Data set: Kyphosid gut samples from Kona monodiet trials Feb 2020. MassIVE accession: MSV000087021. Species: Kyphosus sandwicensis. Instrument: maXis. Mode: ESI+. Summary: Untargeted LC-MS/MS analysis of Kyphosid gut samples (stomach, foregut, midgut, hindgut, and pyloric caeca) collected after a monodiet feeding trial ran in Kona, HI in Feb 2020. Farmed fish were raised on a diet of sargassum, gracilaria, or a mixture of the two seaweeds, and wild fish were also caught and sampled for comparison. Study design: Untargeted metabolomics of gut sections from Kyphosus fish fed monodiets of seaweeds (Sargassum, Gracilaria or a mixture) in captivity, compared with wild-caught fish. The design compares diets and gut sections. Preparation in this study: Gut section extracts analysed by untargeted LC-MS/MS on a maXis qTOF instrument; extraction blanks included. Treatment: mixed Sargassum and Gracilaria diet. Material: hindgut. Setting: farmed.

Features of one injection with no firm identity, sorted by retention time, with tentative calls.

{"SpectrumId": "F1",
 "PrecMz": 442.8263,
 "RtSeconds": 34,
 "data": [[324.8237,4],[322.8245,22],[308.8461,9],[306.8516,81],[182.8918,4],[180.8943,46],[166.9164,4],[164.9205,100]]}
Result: Reads as inorganic or metal-containing ion. Estimated probability 0.80.

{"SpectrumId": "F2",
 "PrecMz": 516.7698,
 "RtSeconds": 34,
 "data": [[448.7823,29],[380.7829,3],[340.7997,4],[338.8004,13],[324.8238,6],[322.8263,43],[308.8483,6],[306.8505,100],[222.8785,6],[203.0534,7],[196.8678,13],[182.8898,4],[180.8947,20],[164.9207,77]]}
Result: Reads as inorganic or metal-containing ion. Estimated probability 0.80.

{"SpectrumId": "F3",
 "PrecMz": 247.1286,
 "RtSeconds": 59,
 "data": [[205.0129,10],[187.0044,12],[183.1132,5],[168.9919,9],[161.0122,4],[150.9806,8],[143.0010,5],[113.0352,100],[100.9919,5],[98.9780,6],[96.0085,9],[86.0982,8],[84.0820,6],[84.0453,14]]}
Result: Ion formula probably C10H19N2O5+. Estimated probability 0.52.
Peak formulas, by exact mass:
  183.1132: C9H15N2O2+
  113.0352: C4H5N2O2+
  96.0085: C4H2NO2+
  84.0820: C5H10N+
  84.0453: C4H6NO+

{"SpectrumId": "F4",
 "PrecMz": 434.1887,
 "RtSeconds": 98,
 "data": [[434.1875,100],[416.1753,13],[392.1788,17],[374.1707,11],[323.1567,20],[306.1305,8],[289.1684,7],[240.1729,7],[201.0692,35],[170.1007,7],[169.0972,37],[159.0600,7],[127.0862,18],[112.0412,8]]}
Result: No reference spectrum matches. No confident formula. Losses from the precursor: C2H2O to 392.1788.

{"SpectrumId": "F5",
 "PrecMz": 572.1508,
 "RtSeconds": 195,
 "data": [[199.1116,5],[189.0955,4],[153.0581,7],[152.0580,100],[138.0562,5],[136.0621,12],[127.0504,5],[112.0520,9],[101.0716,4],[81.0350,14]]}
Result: [M+H]+ of C20H26N7O11P; a weak lead is Cc1cn(C2CC(O)C(COP(=O)(O)OC3CC(n4cnc5c(=O)[nH]c(N)nc54)OC3CO)O2)c(=O)[nH]c1=O or something close to it. Likely class: Pyrimidine nucleotides. Estimated probability 0.51.
Peak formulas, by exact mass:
  138.0562: C7H8NO2+
  136.0621: C5H6N5+
  127.0504: C5H7N2O2+
  101.0716: C4H9N2O+
Structure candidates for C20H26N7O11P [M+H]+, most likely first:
  Cc1cn(C2CC(OP(=O)(O)OCC3OC(n4cnc5c(=O)[nH]c(N)nc54)CC3O)C(CO)O2)c(=O)[nH]c1=O 0.14
  Cc1cn(C2CC(O)C(COP(=O)(O)OC3CC(n4cnc5c(=O)[nH]c(N)nc54)OC3CO)O2)c(=O)[nH]c1=O 0.12
  not listed 0.74

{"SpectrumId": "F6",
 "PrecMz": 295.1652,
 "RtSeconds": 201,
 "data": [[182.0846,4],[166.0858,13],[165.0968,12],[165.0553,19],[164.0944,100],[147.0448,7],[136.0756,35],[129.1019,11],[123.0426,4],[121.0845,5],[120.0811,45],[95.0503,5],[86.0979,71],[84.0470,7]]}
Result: [M+H]+ of C15H22N2O4; probably H-Leu-Tyr-OH, CC(C)CC(N)C(=O)NC(Cc1ccc(O)cc1)C(=O)O or a near isomer. Likely class: Carboxylic acids and derivatives. Estimated probability 0.71.
Peak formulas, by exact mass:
  165.0553: C9H9O3+
  164.0944: C9H12N2O+•
  147.0448: C9H7O2+
  136.0756: C8H10NO+
  129.1019: C6H13N2O+
  120.0811: C8H10N+
  95.0503: C6H7O+
Structure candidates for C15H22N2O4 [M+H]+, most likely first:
  H-Leu-Tyr-OH, CC(C)CC(N)C(=O)NC(Cc1ccc(O)cc1)C(=O)O 0.15
  Ile-Tyr, CCC(C)C(N)C(=O)NC(Cc1ccc(O)cc1)C(=O)O 0.08
  2-(6-aminohexanoylamino)-3-(4-hydroxyphenyl)propanoic acid, NCCCCCC(=O)NC(Cc1ccc(O)cc1)C(=O)O 0.04
  not listed 0.73

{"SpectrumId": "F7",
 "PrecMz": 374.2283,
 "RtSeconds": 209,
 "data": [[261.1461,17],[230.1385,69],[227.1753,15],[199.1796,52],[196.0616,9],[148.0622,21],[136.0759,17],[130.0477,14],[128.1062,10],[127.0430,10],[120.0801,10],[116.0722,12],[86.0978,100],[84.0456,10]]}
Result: Ion formula probably C17H32N3O6+. This scan alone may not settle the call.

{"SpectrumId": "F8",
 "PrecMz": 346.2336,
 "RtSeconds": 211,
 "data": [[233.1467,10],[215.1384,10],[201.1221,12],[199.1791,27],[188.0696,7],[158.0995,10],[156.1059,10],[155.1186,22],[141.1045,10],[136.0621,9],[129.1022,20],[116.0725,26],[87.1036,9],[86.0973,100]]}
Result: Likely formula C16H31N3O5 ([M+H]+, ion C16H32N3O5+). This scan alone may not settle the call. Estimated probability 0.93.
Peak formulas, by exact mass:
  155.1186: C8H15N2O+
  129.1022: C6H13N2O+
  86.0973: C5H12N+

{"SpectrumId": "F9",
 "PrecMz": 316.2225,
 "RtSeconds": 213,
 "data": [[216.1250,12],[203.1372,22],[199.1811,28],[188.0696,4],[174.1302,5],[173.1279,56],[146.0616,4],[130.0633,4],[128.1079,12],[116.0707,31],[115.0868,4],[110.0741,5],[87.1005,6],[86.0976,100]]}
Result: Likely formula C15H29N3O4 ([M+H]+, ion C15H30N3O4+). This scan alone may not settle the call. Estimated probability 0.81.
Peak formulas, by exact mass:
  199.1811: C11H23N2O+
  128.1079: C7H14NO+
  116.0707: C5H10NO2+
  86.0976: C5H12N+

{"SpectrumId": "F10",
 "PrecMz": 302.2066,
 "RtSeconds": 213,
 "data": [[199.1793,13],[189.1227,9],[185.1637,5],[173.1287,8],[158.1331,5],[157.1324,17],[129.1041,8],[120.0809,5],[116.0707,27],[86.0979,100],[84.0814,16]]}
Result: Ion formula probably C14H28N3O4+. This scan alone may not settle the call.

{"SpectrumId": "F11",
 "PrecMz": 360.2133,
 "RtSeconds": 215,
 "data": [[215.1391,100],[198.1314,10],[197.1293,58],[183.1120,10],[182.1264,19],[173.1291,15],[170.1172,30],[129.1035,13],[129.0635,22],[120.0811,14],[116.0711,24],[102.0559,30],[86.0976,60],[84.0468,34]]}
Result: [M+H]+ of C16H29N3O6; a weak lead is Glu-Val-Leu, CC(C)CC(NC(=O)C(NC(=O)C(N)CCC(=O)O)C(C)C)C(=O)O or something close to it. This scan alone may not settle the call. Estimated probability 0.50.
Peak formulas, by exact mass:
  215.1391: C10H19N2O3+
  197.1293: C10H17N2O2+
  173.1291: C8H17N2O2+
  170.1172: C9H16NO2+
  129.1035: C6H13N2O+
  120.0811: C8H10N+
  116.0711: C5H10NO2+
  102.0559: C4H8NO2+
  86.0976: C5H12N+
Structure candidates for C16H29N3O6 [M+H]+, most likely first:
  Glu-Val-Leu, CC(C)CC(NC(=O)C(NC(=O)C(N)CCC(=O)O)C(C)C)C(=O)O 0.10
  Glu-Leu-Val, CC(C)CC(NC(=O)C(N)CCC(=O)O)C(=O)NC(C(=O)O)C(C)C 0.08
  Glu-Val-Ile, CCC(C)C(NC(=O)C(NC(=O)C(N)CCC(=O)O)C(C)C)C(=O)O 0.04
  Glu-Ile-Val, CCC(C)C(NC(=O)C(N)CCC(=O)O)C(=O)NC(C(=O)O)C(C)C 0.03
  not listed 0.75

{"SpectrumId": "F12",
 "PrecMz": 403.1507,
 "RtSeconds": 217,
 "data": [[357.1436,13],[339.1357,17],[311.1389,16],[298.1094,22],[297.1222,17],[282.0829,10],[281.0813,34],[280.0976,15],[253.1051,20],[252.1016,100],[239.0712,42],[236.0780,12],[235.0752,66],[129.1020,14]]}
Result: Ion formula probably C20H23N2O7+. Estimated probability 0.69.
Peak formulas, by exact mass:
  339.1357: C19H19N2O4+
  298.1094: C17H16NO4+
  297.1222: C14H19NO6+•
  281.0813: C17H13O4+
  280.0976: C17H14NO3+
  239.0712: C15H11O3+
  235.0752: C16H11O2+
  129.1020: C6H13N2O+
Structure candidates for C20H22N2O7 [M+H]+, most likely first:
  CC(=O)NC(Cc1ccc(O)c(-c2cc(CC(N)C(=O)O)ccc2O)c1)C(=O)O (in silico) 0.12
  not listed 0.88

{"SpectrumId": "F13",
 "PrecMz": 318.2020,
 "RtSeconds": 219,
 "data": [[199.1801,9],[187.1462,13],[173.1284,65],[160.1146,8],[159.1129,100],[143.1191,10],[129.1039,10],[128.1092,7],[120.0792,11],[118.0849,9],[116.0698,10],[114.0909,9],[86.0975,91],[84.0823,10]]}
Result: Likely formula C14H27N3O5 ([M+H]+, ion C14H28N3O5+). This scan alone may not settle the call. Estimated probability 0.93.
Peak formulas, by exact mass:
  173.1284: C8H17N2O2+
  159.1129: C7H15N2O2+
  143.1191: C7H15N2O+
  114.0909: C6H12NO+
  86.0975: C5H12N+
Structure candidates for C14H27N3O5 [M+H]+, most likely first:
  Ser-Val-Leu, CC(C)CC(NC(=O)C(NC(=O)C(N)CO)C(C)C)C(=O)O 0.08
  Leu-Ser-Val, CC(C)CC(N)C(=O)NC(CO)C(=O)NC(C(=O)O)C(C)C 0.04
  not listed 0.88

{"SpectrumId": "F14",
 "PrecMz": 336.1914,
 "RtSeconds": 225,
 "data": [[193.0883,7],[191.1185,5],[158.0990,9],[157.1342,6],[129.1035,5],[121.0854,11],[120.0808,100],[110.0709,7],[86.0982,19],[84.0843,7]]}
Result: [M+H]+ of C17H25N3O4; a weak lead is Phe-Ile-Gly, CCC(C)C(NC(=O)C(N)Cc1ccccc1)C(=O)NCC(=O)O or something close to it. Estimated probability 0.52.
Peak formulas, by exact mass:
  191.1185: C11H15N2O+
  157.1342: C8H17N2O+
  129.1035: C6H13N2O+
  120.0808: C8H10N+
  110.0709: C5H8N3+
Structure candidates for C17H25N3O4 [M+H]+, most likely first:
  Phe-Leu-Gly, CC(C)CC(NC(=O)C(N)Cc1ccccc1)C(=O)NCC(=O)O 0.11
  Phe-Ile-Gly, CCC(C)C(NC(=O)C(N)Cc1ccccc1)C(=O)NCC(=O)O 0.10
  not listed 0.79

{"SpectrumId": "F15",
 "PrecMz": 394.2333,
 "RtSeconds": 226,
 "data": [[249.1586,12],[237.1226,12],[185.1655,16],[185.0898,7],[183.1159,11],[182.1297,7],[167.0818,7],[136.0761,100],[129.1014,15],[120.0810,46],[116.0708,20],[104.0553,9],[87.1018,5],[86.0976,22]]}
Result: Likely formula C20H31N3O5 ([M+H]+, ion C20H32N3O5+). Estimated probability 0.71.
Peak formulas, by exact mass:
  185.1655: C10H21N2O+
  182.1297: C9H16N3O+
  167.0818: C8H11N2O2+
  136.0761: C8H10NO+
  120.0810: C8H10N+
  116.0708: C5H10NO2+
  86.0976: C5H12N+

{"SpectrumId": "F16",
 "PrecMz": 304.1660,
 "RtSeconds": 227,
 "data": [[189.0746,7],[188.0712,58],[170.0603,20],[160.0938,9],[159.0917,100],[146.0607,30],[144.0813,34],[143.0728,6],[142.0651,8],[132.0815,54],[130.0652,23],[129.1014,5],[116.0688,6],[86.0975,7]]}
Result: [M+H]+ of C16H21N3O3; a weak lead is Val-trp, CC(C)C(N)C(=O)NC(Cc1c[nH]c2ccccc12)C(=O)O or something close to it. Likely class: Carboxylic acids and derivatives. Estimated probability 0.60.
Peak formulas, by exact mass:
  188.0712: C11H10NO2+
  170.0603: C11H8NO+
  159.0917: C10H11N2+
  146.0607: C9H8NO+
  144.0813: C10H10N+
  142.0651: C10H8N+
  132.0815: C9H10N+
  130.0652: C9H8N+
  86.0975: C5H12N+
Structure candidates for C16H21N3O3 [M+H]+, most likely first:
  Val-trp, CC(C)C(N)C(=O)NC(Cc1c[nH]c2ccccc12)C(=O)O 0.60
  2-(2-aminopentanoylamino)-3-(1H-indol-3-yl)propanoic acid, CCCC(N)C(=O)NC(Cc1c[nH]c2ccccc12)C(=O)O 0.07
  tryptophylvaline, CC(C)C(NC(=O)C(N)Cc1c[nH]c2ccccc12)C(=O)O 0.04
  not listed 0.29

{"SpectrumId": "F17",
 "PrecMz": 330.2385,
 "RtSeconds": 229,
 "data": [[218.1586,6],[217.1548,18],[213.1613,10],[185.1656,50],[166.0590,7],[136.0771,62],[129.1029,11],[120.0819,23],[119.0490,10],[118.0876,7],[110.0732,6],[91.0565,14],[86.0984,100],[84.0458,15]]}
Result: Likely formula C16H31N3O4 ([M+H]+, ion C16H32N3O4+). This scan alone may not settle the call. Estimated probability 0.93.
Peak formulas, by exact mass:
  217.1548: C10H21N2O3+
  213.1613: C11H21N2O2+
  185.1656: C10H21N2O+
  136.0771: C8H10NO+
  129.1029: C6H13N2O+
  120.0819: C8H10N+
  119.0490: C8H7O+
  118.0876: C5H12NO2+

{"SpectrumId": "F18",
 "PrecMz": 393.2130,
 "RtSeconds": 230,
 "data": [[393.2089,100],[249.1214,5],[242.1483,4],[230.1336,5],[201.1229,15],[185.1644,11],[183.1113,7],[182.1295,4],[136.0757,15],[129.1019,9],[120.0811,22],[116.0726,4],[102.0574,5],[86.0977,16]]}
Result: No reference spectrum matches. No confident formula. Small ions: 136.0757 C8H10NO+, 120.0811 C8H10N+.

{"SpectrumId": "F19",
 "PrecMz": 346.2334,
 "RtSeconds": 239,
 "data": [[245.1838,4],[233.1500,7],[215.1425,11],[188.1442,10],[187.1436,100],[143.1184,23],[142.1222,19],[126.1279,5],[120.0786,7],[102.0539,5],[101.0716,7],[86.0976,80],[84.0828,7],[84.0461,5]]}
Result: Likely formula C16H31N3O5 ([M+H]+, ion C16H32N3O5+). This scan alone may not settle the call. Estimated probability 0.93.
Peak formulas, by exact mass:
  233.1500: C10H21N2O4+
  215.1425: C13H17N3+•
  143.1184: C7H15N2O+
  142.1222: C8H16NO+
  126.1279: C8H16N+
  101.0716: C4H9N2O+
  86.0976: C5H12N+

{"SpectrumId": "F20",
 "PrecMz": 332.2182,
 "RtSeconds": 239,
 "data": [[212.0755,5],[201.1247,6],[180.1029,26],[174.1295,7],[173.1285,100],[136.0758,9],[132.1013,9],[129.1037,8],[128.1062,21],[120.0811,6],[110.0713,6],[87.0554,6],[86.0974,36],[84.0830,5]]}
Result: [M+H]+ of C15H29N3O5; a weak lead is Ser-Ile-Leu, CCC(C)C(NC(=O)C(N)CO)C(=O)NC(CC(C)C)C(=O)O or something close to it. Estimated probability 0.51.
Peak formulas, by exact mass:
  201.1247: C9H17N2O3+
  180.1029: C10H14NO2+
  173.1285: C8H17N2O2+
  136.0758: C8H10NO+
  129.1037: C6H13N2O+
  120.0811: C8H10N+
  110.0713: C5H8N3+
  87.0554: C3H7N2O+
  86.0974: C5H12N+
Structure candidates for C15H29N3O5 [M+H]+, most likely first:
  Ser-Ile-Ile, CCC(C)C(NC(=O)C(NC(=O)C(N)CO)C(C)CC)C(=O)O 0.16
  Ser-Ile-Leu, CCC(C)C(NC(=O)C(N)CO)C(=O)NC(CC(C)C)C(=O)O 0.10
  Ser-Leu-Leu, CC(C)CC(NC(=O)C(CC(C)C)NC(=O)C(N)CO)C(=O)O 0.04
  Ser-Leu-Ile, CCC(C)C(NC(=O)C(CC(C)C)NC(=O)C(N)CO)C(=O)O 0.04
  not listed 0.66

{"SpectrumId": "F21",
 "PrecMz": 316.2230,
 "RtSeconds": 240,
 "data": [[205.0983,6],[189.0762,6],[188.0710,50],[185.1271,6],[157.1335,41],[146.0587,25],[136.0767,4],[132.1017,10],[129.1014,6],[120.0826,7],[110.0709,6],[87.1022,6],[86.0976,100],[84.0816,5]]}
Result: Likely formula C15H29N3O4 ([M+H]+, ion C15H30N3O4+). This scan alone may not settle the call. Estimated probability 0.93.
Peak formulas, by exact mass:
  157.1335: C8H17N2O+
  136.0767: C8H10NO+
  132.1017: C6H14NO2+
  110.0709: C5H8N3+
  86.0976: C5H12N+
  84.0816: C5H10N+
Structure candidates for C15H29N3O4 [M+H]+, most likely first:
  Leu-Ala-Leu, CC(C)CC(N)C(=O)NC(C)C(=O)NC(CC(C)C)C(=O)O 0.12
  not listed 0.88

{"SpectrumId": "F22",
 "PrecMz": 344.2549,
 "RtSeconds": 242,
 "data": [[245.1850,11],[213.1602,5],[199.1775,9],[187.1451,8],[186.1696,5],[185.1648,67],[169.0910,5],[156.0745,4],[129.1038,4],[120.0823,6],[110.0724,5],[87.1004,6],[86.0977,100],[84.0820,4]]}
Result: Likely formula C17H33N3O4 ([M+H]+, ion C17H34N3O4+). This scan alone may not settle the call. Estimated probability 0.92.
Peak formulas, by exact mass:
  213.1602: C11H21N2O2+
  187.1451: C9H19N2O2+
  185.1648: C10H21N2O+
  110.0724: C5H8N3+
  86.0977: C5H12N+

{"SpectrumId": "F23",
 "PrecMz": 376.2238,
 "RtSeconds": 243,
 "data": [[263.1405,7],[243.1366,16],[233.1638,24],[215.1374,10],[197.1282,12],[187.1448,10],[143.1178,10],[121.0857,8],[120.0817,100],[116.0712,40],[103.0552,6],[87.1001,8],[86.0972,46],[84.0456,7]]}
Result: [M+H]+ of C20H29N3O4; a weak lead is Leu-Phe-Pro, CC(C)CC(N)C(=O)NC(Cc1ccccc1)C(=O)N1CCCC1C(=O)O or something close to it. Estimated probability 0.52.
Peak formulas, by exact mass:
  263.1405: C14H19N2O3+
  243.1366: C14H17N3O+•
  197.1282: C10H17N2O2+
  187.1448: C9H19N2O2+
  143.1178: C7H15N2O+
  120.0817: C8H10N+
  116.0712: C5H10NO2+
  103.0552: C8H7+
  86.0972: C5H12N+
  84.0456: C4H6NO+
Structure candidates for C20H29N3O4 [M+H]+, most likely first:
  Leu-Phe-Pro, CC(C)CC(N)C(=O)NC(Cc1ccccc1)C(=O)N1CCCC1C(=O)O 0.25
  Ile-Phe-Pro, CCC(C)C(N)C(=O)NC(Cc1ccccc1)C(=O)N1CCCC1C(=O)O 0.09
  Phe-Leu-Pro, CC(C)CC(NC(=O)C(N)Cc1ccccc1)C(=O)N1CCCC1C(=O)O 0.04
  Phe-Ile-Pro, CCC(C)C(NC(=O)C(N)Cc1ccccc1)C(=O)N1CCCC1C(=O)O 0.04
  not listed 0.58

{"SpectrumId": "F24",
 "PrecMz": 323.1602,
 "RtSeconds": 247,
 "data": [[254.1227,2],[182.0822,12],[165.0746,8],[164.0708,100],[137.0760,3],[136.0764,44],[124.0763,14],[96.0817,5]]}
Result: Ion formula probably C16H23N2O5+. Estimated probability 0.51.
Peak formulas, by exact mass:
  182.0822: C9H12NO3+
  164.0708: C9H10NO2+
  136.0764: C8H10NO+
  124.0763: C7H10NO+
  96.0817: C6H10N+

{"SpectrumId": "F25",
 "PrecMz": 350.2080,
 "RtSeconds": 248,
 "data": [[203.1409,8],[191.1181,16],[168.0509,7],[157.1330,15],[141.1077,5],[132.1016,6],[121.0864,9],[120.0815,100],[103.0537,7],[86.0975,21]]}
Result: Likely formula C18H27N3O4 ([M+H]+, ion C18H28N3O4+). Estimated probability 0.99.
Peak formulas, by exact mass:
  191.1181: C11H15N2O+
  132.1016: C6H14NO2+
  120.0815: C8H10N+
  103.0537: C8H7+
  86.0975: C5H12N+
Structure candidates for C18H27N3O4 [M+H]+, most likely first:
  Phe-Ala-Ile, CCC(C)C(NC(=O)C(C)NC(=O)C(N)Cc1ccccc1)C(=O)O 0.10
  Ala-Phe-Leu, CC(C)CC(NC(=O)C(Cc1ccccc1)NC(=O)C(C)N)C(=O)O 0.05
  not listed 0.85

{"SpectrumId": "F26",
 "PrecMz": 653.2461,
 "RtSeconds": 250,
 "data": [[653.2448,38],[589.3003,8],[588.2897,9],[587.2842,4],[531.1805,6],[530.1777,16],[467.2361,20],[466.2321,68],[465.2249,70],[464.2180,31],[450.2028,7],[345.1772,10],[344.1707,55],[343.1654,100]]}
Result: Ion formula probably C33H41N4O6S2+. Estimated probability 0.68.
Peak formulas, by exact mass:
  653.2448: precursor
  466.2321: C30H32N3S+
  345.1772: C14H25N4O6+

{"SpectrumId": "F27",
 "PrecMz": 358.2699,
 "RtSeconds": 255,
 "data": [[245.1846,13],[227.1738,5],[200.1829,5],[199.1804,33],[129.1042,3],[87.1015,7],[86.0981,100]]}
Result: Composition C18H36N3O4+; not identified further. This scan alone may not settle the call. Much of the strong signal is not assigned to this ion.

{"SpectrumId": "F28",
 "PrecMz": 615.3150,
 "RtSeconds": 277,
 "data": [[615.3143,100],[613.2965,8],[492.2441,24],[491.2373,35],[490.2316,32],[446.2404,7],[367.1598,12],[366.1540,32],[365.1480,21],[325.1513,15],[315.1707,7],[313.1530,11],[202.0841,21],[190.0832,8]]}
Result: Composition C33H44N4NaO6+; not identified further. Estimated probability 0.96.
Peak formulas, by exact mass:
  615.3143: precursor
  492.2441: C32H32N2O3+•
  490.2316: C26H33N3NaO5+
  446.2404: C22H35N2NaO6+•
  366.1540: C16H22N4O6+•
  325.1513: C14H21N4O5+
  315.1707: C18H23N2O3+
  313.1530: C16H22N2NaO3+
  202.0841: C10H13NNaO2+
  190.0832: C6H12N3O4+

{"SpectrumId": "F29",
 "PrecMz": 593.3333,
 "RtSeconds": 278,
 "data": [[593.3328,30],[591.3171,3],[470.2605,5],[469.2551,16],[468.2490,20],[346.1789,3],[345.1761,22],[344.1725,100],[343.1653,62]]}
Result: Composition C33H45N4O6+; not identified further. This scan alone may not settle the call.
